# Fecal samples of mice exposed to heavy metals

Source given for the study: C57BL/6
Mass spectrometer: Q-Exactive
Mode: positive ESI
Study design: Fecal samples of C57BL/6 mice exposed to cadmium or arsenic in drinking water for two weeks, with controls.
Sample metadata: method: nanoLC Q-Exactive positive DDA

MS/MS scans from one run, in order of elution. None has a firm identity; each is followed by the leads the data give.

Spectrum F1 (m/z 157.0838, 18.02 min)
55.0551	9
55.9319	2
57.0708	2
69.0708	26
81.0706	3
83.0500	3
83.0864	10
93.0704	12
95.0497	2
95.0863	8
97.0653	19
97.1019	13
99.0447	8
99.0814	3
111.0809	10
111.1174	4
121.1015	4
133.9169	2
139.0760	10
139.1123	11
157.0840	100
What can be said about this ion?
Ion formula probably C6H14NaO3+. This scan alone may not settle the call.

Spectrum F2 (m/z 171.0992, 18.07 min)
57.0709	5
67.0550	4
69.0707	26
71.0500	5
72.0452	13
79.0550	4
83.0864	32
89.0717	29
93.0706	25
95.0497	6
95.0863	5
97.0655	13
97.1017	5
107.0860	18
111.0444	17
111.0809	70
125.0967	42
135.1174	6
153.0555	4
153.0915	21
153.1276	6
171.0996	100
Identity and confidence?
Fragments with one fitting formula: 97.0655 C6H9O+, 95.0497 C6H7O+, 57.0709 C4H9+.

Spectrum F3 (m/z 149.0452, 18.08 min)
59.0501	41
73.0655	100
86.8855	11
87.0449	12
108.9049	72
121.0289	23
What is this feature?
Fragments with one fitting formula: 87.0449 C4H7O2+, 73.0655 C4H9O+, 59.0501 C3H7O+.

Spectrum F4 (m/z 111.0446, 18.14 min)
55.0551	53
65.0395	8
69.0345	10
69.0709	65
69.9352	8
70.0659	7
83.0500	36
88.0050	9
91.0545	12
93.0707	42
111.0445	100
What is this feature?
Precursor loses CO to 83.0500, C2H2O to 69.0345, CH2O2 to 65.0395. Fragments with one fitting formula: 83.0500 C5H7O+, 69.0345 C4H5O+, 65.0395 C5H5+, 55.0551 C4H7+.

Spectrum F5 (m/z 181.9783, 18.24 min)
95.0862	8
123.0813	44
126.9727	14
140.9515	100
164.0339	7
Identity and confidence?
Unassigned.

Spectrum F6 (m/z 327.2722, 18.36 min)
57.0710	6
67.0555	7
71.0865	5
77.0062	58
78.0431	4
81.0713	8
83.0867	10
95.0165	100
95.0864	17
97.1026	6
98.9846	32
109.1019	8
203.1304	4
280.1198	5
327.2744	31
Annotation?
Fragments with one fitting formula: 109.1019 C8H13+, 97.1026 C7H13+, 95.0864 C7H11+, 83.0867 C6H11+, 71.0865 C5H11+, 57.0710 C4H9+.

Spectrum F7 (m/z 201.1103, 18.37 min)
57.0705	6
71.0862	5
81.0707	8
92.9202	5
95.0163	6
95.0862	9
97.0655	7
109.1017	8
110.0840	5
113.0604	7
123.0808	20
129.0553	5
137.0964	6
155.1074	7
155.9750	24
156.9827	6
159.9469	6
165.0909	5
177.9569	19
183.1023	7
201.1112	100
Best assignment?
Fragments with one fitting formula: 71.0862 C5H11+, 57.0705 C4H9+.

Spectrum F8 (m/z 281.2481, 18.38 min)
57.0709	67	C4H9+
58.0743	10
67.0551	11	C5H7+
69.0707	22	C5H9+
71.0863	13	C5H11+
81.0707	24	C6H9+
83.0863	25	C6H11+
85.0293	25	C4H5O2+
85.1017	8	C6H13+
95.0862	34	C7H11+
97.1017	24	C7H13+
99.0444	10	C5H7O2+
107.0861	10	C8H11+
109.1021	41	C8H13+
121.1015	13	C9H13+
123.1172	8	C9H15+
135.1172	8	C10H15+
149.0236	59
150.0271	89
151.0284	100
205.1967	9	C15H25+ loss of C3H8O2
281.2484	10	C18H33O2+ precursor
What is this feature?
Composition C18H33O2+; not identified further. Estimated probability 1.00.

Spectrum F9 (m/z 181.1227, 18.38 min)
52.0100	5
89.0604	11
107.0705	10
121.1017	7	C9H13+ loss of C2H4O2
123.0418	12
123.0810	100
126.9721	8
135.0809	7	C9H11O+ loss of C2H6O
139.0756	7	C8H11O2+ loss of C3H6
140.9514	49
145.1014	7	C11H13+ loss of 2 H2O
181.1225	28	C11H17O2+ precursor
Which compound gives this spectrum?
Ion C11H17O2+, likely [M+H]+ of C11H16O2; structure open. Estimated probability 0.88.

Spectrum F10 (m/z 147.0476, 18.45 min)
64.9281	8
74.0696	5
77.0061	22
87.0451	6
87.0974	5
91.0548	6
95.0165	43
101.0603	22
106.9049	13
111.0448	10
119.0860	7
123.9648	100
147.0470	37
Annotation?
Fragments with one fitting formula: 87.0451 C4H7O2+.

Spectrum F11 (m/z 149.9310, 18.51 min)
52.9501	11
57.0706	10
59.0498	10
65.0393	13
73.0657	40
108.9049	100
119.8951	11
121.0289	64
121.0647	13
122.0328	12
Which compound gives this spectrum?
Not annotated.

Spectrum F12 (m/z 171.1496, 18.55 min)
55.0550	13	C4H7+
67.0552	8	C5H7+
69.0708	54	C5H9+
72.0451	34	C3H6NO+ loss of C6H13N
83.0863	41	C6H11+ loss of C3H8N2O
89.0715	51	C3H9N2O+ loss of C6H10
93.0706	41	C7H9+ loss of C2H10N2O
95.0497	7
95.0865	7	C7H11+ loss of C2H8N2O
97.0653	8	C6H9O+ loss of C3H10N2
97.1014	7	C7H13+ loss of C2H6N2O
107.0862	30	C8H11+ loss of CH8N2O
109.1013	9	C8H13+ loss of CH6N2O
111.0445	32
111.0809	100	C7H11O+ loss of C2H8N2
125.0604	8
125.0965	60	C8H13O+ loss of CH6N2
135.0803	9
135.1172	14
153.0911	32
153.1278	8
171.1500	91	C9H19N2O+ precursor
Annotation?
Ion formula probably C9H19N2O+. The call may need more than this one scan. Estimated probability 0.71.
Chance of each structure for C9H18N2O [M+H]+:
3-Cyclohexyl-1,1-dimethylurea, CN(C)C(=O)NC1CCCCC1: 0.14
other: 0.86

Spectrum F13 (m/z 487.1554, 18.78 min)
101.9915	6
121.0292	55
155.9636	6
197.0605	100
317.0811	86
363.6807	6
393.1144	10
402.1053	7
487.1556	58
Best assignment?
Ranked ion formulas (unconfirmed): C24H27N2O7S+ (score 0.13, explains 88%).

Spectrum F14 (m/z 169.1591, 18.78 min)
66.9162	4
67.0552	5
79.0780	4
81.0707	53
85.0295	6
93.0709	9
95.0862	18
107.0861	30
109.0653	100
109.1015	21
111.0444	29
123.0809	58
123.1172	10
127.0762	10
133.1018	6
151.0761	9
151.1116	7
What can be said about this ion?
Ion C11H21O+, likely [M+H]+ of C11H20O; structure open. Much of the strong signal is not assigned to this ion.

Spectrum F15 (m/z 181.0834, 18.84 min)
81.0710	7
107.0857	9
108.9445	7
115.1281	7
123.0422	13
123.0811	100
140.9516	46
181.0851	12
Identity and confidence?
Fragments with one fitting formula: 81.0710 C6H9+.
